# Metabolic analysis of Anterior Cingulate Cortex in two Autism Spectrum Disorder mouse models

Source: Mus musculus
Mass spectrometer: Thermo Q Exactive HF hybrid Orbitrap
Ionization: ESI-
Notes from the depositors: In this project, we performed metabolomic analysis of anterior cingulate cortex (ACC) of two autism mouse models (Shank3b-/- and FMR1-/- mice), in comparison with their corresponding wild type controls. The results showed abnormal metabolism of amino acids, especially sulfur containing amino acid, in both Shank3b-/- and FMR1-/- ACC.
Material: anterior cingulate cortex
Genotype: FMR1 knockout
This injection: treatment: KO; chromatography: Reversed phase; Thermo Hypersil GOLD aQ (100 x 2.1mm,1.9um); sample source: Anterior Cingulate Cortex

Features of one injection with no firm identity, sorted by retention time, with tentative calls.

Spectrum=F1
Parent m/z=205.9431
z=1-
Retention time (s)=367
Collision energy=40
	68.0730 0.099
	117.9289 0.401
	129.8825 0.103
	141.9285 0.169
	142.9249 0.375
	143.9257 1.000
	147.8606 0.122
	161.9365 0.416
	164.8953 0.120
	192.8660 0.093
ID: Reads as inorganic or metal-containing ion. Confidence 0.80.

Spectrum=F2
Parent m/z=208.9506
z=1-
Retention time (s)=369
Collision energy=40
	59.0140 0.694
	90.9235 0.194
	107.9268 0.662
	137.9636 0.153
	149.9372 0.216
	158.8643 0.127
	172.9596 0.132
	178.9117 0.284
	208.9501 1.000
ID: Reads as inorganic or metal-containing ion. Confidence 0.80.

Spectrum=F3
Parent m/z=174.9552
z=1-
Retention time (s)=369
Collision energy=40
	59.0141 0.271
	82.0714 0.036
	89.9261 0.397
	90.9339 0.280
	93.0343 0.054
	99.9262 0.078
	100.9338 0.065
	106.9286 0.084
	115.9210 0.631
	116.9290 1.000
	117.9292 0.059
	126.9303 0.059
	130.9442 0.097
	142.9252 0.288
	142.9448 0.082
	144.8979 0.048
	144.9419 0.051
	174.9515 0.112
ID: Reads as inorganic or metal-containing ion. Confidence 0.80. The spectrum may be mixed.

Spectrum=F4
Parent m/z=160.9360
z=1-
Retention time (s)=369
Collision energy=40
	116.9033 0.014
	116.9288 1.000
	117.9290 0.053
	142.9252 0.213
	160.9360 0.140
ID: Reads as inorganic or metal-containing ion. Confidence 0.80.

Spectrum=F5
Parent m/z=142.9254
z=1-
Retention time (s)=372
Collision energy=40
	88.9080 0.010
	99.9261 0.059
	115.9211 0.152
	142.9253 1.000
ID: Best ion formula, uncertain: C3BrN2-. This scan alone may not settle the call.

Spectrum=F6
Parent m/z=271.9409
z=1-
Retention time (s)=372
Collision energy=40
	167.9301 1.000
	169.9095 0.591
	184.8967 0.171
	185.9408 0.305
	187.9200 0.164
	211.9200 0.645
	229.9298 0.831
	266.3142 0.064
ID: Reads as inorganic or metal-containing ion. Confidence 0.80.

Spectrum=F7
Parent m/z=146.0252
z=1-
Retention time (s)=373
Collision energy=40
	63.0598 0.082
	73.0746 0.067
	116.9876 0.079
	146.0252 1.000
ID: C8H4NO2-; most likely C8H5NO2 as [M-H]-. No structure assigned.

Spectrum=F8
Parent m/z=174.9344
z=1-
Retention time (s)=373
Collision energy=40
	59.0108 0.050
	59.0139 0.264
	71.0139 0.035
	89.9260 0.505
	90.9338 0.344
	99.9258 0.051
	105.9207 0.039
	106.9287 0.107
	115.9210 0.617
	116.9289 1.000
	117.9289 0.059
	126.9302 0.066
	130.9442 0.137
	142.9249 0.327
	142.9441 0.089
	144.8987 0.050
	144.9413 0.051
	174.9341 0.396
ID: Reads as inorganic or metal-containing ion. Confidence 0.80. The spectrum may be mixed.

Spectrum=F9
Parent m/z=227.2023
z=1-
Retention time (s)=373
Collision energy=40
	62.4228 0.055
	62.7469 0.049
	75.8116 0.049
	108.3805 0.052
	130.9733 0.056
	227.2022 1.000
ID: Best ion formula, uncertain: C14H27O2-. This scan alone may not settle the call.

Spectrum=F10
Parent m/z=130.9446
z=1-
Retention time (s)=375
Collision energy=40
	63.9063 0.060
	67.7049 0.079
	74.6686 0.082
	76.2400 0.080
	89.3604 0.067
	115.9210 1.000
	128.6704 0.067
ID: Reads as inorganic or metal-containing ion. This scan alone may not settle the call. Confidence 0.78.

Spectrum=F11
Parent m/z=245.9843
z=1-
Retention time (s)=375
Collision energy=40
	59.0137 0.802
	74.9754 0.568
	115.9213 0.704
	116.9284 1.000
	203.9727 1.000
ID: Reads as inorganic or metal-containing ion. Confidence 0.65.

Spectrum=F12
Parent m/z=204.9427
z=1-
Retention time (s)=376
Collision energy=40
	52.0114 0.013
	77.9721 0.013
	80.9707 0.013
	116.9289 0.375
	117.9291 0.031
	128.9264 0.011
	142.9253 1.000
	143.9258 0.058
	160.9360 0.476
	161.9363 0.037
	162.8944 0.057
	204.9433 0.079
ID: Reads as inorganic or metal-containing ion. Confidence 0.80.

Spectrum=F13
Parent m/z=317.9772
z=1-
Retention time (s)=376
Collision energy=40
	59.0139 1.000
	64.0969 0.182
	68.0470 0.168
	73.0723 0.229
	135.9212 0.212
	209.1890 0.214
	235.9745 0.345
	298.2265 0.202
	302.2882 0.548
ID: Reads as salt cluster ion (C6H11NO8PNaK-). Confidence 0.83.

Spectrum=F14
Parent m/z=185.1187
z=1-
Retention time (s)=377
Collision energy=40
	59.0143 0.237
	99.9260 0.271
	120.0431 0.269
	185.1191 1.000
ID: Best ion formula, uncertain: C10H17O3-. The spectrum may be mixed.

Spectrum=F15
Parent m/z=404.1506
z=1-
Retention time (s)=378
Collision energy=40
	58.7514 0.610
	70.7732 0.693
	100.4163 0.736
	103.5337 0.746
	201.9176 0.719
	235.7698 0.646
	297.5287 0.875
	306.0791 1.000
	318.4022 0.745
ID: Composition C16H26N3O7S-; not identified further. This scan alone may not settle the call. Some main peaks are unassigned, so the spectrum may be mixed.

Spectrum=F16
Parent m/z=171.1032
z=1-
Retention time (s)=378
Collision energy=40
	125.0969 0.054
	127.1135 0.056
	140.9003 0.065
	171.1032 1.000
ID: Fragments: 127.1135 C8H15O-, 125.0969 C8H13O-. Composition C9H15O3-; not identified further. Confidence 0.99.

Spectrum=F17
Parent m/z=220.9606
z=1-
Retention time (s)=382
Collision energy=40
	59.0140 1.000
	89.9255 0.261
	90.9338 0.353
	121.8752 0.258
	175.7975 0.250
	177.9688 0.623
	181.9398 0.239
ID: Reads as inorganic or metal-containing ion. This scan alone may not settle the call. Confidence 0.78.

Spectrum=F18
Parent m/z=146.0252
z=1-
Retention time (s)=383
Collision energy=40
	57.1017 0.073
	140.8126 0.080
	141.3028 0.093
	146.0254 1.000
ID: Composition C8H4NO2-; not identified further. This scan alone may not settle the call.

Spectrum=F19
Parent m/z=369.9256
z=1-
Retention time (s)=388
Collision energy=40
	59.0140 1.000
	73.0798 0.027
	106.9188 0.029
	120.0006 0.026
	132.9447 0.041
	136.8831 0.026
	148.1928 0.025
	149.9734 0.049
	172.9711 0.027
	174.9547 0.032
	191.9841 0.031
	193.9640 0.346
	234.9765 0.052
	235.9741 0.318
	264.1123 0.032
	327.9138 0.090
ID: Reads as inorganic or metal-containing ion. Confidence 0.80.

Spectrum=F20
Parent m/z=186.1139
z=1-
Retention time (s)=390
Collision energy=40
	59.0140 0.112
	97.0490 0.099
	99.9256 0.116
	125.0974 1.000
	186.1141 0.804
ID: Peaks explained: 125.0974 C8H13O-, 59.0140 C2H3O2-. C9H16NO3-; most likely C9H17NO3 as [M-H]-. No structure assigned. Confidence 0.89.

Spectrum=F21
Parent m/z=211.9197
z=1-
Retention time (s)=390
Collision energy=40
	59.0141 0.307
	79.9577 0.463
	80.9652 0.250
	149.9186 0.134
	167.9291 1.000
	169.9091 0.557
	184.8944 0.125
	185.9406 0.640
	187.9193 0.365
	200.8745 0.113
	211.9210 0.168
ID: Reads as inorganic or metal-containing ion. Confidence 0.80.

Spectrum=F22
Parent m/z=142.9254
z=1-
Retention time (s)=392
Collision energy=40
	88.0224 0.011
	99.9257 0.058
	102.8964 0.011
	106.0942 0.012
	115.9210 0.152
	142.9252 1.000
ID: Best ion formula, uncertain: C3BrN2-. This scan alone may not settle the call.

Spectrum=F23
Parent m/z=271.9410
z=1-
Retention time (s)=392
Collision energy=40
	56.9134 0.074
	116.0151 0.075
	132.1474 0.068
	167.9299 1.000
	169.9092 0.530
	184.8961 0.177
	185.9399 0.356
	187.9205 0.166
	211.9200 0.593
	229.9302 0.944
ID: Reads as inorganic or metal-containing ion. Confidence 0.80.

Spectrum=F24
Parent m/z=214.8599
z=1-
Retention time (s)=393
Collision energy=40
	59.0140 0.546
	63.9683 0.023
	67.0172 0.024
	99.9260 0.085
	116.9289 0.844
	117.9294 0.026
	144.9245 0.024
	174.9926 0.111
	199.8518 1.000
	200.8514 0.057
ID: Reads as inorganic or metal-containing ion. Confidence 0.80. The spectrum may be mixed.

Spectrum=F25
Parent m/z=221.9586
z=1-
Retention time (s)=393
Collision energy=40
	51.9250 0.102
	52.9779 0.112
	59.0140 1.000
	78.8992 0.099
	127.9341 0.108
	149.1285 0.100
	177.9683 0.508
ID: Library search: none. No confident formula. Mass differences fit CO2 to 177.9683.
